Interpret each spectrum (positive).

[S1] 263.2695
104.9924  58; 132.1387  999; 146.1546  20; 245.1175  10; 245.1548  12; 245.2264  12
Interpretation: Ion formula probably C14H35N2O2+. (p = 0.74). RT 1483 s.

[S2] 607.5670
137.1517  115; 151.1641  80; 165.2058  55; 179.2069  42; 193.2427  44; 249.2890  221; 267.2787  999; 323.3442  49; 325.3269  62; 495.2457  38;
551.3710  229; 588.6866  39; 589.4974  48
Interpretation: Composition C39H75O4+; not identified further. This scan alone may not settle the call. RT 1503 s.

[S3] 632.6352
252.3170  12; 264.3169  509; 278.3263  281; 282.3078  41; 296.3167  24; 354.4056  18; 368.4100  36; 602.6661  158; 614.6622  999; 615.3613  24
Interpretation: Composition C42H82NO2+; not identified further. This scan alone may not settle the call. Some main peaks are unassigned, so the spectrum may be mixed. RT 1509 s.

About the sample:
Sample origin: Homo sapiens
Instrument: LTQ Velos ETD
Method: LC-MS/MS lipidomics positive mode
Clinical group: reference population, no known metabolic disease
Material: blood plasma
Project: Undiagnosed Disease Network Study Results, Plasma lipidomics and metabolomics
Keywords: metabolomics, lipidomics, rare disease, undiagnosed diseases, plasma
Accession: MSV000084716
